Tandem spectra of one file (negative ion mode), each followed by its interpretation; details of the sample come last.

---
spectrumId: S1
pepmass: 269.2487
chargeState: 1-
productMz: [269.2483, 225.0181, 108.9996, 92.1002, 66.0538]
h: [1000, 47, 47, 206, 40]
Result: Best ion formula, uncertain: C17H33O2-. It comes off at 3.0 min. Energy setting: 32.5.

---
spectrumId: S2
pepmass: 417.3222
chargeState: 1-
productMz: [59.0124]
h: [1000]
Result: The ion is C23H45O6-. This scan alone may not settle the call. It comes off at 3.0 min. Energy setting: 32.5.

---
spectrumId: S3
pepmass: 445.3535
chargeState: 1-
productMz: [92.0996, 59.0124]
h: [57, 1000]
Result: Best ion formula, uncertain: C25H49O6-. It comes off at 3.0 min. Energy setting: 32.5.

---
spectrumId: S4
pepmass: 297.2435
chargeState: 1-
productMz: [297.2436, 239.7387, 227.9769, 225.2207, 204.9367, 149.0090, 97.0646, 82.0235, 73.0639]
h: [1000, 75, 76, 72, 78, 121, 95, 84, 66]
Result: Best ion formula, uncertain: C18H33O3-. This scan alone may not settle the call. It comes off at 3.2 min. Energy setting: 32.5.

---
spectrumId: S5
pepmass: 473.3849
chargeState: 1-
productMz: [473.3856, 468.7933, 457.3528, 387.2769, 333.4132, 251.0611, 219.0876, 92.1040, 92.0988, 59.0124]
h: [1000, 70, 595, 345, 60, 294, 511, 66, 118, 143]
label: ["precursor", null, "C26H49O6- (loss of CH4)", null, null, null, "C9H15O6-", null, null, null]
Result: Best ion formula, uncertain: C27H53O6-. This scan alone may not settle the call. It comes off at 3.3 min. Energy setting: 32.5.

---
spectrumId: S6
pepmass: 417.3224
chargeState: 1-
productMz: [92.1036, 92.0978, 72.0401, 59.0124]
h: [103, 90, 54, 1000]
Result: Best ion formula, uncertain: C23H45O6-. This scan alone may not settle the call. It comes off at 3.3 min. Energy setting: 32.5.

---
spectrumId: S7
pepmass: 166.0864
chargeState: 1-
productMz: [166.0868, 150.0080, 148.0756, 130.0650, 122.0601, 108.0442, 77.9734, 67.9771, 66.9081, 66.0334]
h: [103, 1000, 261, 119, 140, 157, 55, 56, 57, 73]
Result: Neutral losses: H2O to 148.0756, 2 H2O to 130.0650. It comes off at 3.3 min. Energy setting: 32.5.

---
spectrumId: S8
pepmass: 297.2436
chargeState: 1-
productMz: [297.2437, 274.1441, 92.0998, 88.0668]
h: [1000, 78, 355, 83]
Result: Best ion formula, uncertain: C18H33O3-. It comes off at 3.4 min. Energy setting: 32.5.

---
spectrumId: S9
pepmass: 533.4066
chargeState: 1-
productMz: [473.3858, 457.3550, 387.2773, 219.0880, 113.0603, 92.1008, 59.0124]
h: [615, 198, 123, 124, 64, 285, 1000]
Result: Tentative formulas, best first: C30H53N4O4- 0.10. It comes off at 3.4 min. Energy setting: 32.5.

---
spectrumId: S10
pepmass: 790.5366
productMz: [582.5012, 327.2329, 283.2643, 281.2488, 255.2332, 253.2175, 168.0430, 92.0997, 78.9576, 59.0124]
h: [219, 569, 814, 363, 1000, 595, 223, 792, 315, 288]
label: ["C35H69NO3P-", "C22H31O2-", "C18H35O2-", "C18H33O2-", "C16H31O2-", "C16H29O2-", "C4H11NO4P-", null, null, null]
Result: Likely the lipid PE 40:6 (C45H78NO8P, [M-H]-). It comes off at 3.5 min. Energy setting: 32.5.

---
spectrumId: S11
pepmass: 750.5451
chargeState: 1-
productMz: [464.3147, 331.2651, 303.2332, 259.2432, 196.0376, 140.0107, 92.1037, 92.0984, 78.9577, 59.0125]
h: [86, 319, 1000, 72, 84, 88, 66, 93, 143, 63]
label: ["C23H47NO6P-", null, "C20H31O2-", "C19H31-", "C5H11NO5P-", "C2H7NO4P-", null, null, null, null]
Result: Likely the lipid PE O-38:5 (C43H78NO7P, [M-H]-). It comes off at 3.5 min. Energy setting: 32.5.

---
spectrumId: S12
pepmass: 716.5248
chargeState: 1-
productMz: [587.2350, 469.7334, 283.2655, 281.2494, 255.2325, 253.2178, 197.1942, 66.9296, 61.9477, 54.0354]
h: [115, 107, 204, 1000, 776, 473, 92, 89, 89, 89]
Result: The ion is C39H75NO8P-. It comes off at 3.5 min. Energy setting: 32.5.

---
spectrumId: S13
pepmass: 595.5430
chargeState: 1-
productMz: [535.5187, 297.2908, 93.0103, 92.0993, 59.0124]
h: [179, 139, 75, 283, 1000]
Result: Ion C36H71N2O4-, likely [M+CH3COO]- of C34H68N2O2; structure open. It comes off at 3.5 min. Energy setting: 32.5.

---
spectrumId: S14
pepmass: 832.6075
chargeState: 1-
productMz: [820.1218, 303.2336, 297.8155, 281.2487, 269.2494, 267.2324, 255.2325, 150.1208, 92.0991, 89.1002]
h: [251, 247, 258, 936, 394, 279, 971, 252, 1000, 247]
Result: Best ion formula, uncertain: C45H87NO10P-. It comes off at 3.5 min. Energy setting: 32.5.

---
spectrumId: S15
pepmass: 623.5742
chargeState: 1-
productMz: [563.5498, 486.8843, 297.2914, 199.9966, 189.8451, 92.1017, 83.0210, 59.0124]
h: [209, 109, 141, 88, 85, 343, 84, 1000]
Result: Best ion formula, uncertain: C38H75N2O4-. This scan alone may not settle the call. It comes off at 3.6 min. Energy setting: 32.5.

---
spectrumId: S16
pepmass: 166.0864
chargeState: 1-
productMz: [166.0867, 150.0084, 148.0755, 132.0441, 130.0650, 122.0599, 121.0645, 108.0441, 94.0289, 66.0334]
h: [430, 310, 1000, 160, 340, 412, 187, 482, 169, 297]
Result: Neutral losses: H2O to 148.0755, 2 H2O to 130.0650, CH3NO to 121.0645. It comes off at 3.6 min. Energy setting: 32.5.

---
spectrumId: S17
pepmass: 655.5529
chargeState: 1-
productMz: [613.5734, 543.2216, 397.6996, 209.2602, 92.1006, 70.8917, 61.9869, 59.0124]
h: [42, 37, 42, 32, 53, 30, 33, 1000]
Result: Best ion formula, uncertain: C39H75O7-. It comes off at 3.7 min. Energy setting: 32.5.

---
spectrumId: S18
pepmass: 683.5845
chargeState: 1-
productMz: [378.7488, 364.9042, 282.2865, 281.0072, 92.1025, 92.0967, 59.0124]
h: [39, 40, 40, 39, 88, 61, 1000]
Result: Best ion formula, uncertain: C41H79O7-. This scan alone may not settle the call. It comes off at 3.7 min. Energy setting: 32.5.

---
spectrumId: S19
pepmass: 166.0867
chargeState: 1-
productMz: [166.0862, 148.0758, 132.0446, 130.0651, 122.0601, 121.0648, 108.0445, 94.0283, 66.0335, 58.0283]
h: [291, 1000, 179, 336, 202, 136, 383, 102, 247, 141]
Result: Neutral losses: H2O to 148.0758, 2 H2O to 130.0651, CH3NO to 121.0648. It comes off at 3.8 min. Energy setting: 32.5.

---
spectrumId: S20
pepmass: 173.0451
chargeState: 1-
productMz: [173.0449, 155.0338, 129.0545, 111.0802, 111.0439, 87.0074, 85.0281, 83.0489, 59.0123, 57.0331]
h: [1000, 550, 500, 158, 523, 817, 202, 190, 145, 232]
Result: Neutral losses: H2O to 155.0338, CO2 to 129.0545. It comes off at 4.0 min. Energy setting: 32.5.

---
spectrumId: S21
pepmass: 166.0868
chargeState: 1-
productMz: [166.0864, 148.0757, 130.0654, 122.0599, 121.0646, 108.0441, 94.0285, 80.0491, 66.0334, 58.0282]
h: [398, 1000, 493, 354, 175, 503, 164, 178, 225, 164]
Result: Neutral losses: H2O to 148.0757, 2 H2O to 130.0654, CH3NO to 121.0646. It comes off at 4.0 min. Energy setting: 32.5.

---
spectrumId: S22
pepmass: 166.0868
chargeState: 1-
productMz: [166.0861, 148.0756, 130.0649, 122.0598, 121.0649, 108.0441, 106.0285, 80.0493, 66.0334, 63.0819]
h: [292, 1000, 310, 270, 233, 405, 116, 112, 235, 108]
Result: Neutral losses: H2O to 148.0756, 2 H2O to 130.0649, CH3NO to 121.0649. It comes off at 4.2 min. Energy setting: 32.5.

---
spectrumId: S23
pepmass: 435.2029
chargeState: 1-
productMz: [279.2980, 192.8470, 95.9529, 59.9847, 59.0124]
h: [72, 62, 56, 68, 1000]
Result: Best ion formula, uncertain: C23H31O8-. It comes off at 4.6 min. Energy setting: 32.5.

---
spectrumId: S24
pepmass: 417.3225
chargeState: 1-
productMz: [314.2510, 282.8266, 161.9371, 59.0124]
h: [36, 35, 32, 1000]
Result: The ion is C23H45O6-. This scan alone may not settle the call. It comes off at 4.9 min. Energy setting: 32.5.

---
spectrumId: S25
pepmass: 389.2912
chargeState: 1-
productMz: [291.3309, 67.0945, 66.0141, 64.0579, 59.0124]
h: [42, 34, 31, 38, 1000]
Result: Best ion formula, uncertain: C21H41O6-. It comes off at 4.9 min. Energy setting: 32.5.

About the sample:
Species: Homo sapiens
Acquired on: Thermo Q Exactive Orbitrap
Preparation in this study: Frozen cell pellets extracted with cold methanol (2 million cells/mL), vortexed 30 min at 4 C, centrifuged. Reversed-phase C18 UHPLC on Q Exactive Orbitrap, positive and negative ion modes, full MS 125-1500 m/z plus top 10 MS2.
Sample metadata: method: negative ion mode, C18 reversed phase; strain: A375; extract: methanol; material: melanoma cells; chromatography: Reversed phase; Phenomenex Kinetex C18 (30 x 2.1mm,1.7 um)
Data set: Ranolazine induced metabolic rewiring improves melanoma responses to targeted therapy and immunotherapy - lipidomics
